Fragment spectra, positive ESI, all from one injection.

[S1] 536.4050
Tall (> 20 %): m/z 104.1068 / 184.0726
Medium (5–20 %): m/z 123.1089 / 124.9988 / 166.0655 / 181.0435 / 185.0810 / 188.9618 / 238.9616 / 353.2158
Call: A weak lead: LPC O-20:1, C28H58NO6P, [M+H]+. RT 409 s.
Peak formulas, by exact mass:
  104.1068 = C5H14NO+
  124.9988 = C2H6O4P+
  184.0726 = C5H15NO4P+

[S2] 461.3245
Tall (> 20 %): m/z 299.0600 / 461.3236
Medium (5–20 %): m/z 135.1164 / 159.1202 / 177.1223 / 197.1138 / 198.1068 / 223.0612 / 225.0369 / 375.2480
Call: Best ion formula, uncertain: C26H46NaO5+. The call may need more than this one scan. RT 429 s.

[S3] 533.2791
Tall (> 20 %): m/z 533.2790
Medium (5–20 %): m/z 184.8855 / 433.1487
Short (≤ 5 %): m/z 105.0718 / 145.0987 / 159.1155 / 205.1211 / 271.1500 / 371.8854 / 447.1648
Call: Best ion formula, uncertain: C35H37N2O3+. RT 430 s.

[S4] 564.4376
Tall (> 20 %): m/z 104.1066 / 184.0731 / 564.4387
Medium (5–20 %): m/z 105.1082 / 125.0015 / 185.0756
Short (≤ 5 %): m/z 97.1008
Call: A weak lead: LPC O-22:1, C30H62NO6P, [M+H]+. RT 446 s.
Peak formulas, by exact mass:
  104.1066 = C5H14NO+
  184.0731 = C5H15NO4P+
  564.4387 = C30H63NO6P+ (precursor)

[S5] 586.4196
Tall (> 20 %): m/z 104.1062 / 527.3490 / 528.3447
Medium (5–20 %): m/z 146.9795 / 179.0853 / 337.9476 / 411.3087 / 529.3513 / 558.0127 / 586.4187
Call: Likely the lipid LPC O-22:1 (C30H62NO6P, [M+Na]+). RT 447 s.
Peak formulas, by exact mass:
  104.1062 = C5H14NO+
  179.0853 = C14H11+
  527.3490 = C27H53NaO6P+
  528.3447 = C26H52NNaO6P+
  586.4187 = C30H62NNaO6P+ (precursor)

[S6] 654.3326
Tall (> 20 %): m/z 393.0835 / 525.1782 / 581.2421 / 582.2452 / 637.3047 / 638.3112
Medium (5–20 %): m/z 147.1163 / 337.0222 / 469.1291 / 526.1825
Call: Losses from the precursor: NH3 to 637.3047. Low-mass fragments fit 147.1163 C11H15+. Tentative formulas, best first: C42H44N3O4+ (score 0.42, explains 88%). RT 452 s.

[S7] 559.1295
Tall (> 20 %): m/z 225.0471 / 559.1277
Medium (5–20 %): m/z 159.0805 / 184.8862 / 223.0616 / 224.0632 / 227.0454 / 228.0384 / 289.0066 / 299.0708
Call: Tentative formulas, best first: C24H33BrKN4O4+ (score 0.23, explains 100%). RT 463 s.

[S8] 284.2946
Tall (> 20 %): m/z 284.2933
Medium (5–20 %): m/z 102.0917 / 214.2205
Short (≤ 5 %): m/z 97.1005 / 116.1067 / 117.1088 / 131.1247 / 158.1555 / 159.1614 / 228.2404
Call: Tentatively Dodecanamide, N-hexyl-, CCCCCCCCCCCC(=O)NCCCCCC or a related isomer (C18H37NO, [M+H]+). RT 467 s.

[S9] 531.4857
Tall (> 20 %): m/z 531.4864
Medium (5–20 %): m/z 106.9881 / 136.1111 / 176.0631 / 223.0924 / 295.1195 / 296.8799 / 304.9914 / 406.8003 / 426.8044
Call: Composition C32H64N2NaO2+; not identified further. Another ion of the same compound would help confirm this. RT 580 s.

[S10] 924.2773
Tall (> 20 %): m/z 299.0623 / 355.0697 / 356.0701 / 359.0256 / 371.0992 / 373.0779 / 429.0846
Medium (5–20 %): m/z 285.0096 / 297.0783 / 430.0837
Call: Likely siloxane background ion. RT 591 s.

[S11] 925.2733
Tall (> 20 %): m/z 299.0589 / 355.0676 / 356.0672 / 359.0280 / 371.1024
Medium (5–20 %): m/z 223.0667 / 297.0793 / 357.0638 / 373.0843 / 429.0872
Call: Likely siloxane background ion. RT 592 s.

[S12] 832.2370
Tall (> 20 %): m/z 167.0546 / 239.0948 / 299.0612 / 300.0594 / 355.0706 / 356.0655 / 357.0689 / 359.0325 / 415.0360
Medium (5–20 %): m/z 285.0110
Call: Likely siloxane background ion. RT 618 s.

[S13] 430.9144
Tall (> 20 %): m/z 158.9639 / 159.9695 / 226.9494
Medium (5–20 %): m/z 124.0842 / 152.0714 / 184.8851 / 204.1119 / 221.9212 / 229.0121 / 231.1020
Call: Reads as salt cluster ion (C6O6F9Na4+). RT 735 s.

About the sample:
Organism or sample type: Actinomycetes
Study design: Actinomycete strains were extracted with different solvents and profiled by LC-MS/MS to mine peptides and other novel compounds. The design compares extracts of several strains and extraction fractions.
Preparation in this study: Actinomycete culture extracts (ethyl acetate, DCM/MeOH and other fractions); UltiMate 3000 UPLC with Bruker Maxis Q-TOF, ESI.
Title: T ISH SEVEN STRAIN MODELLING
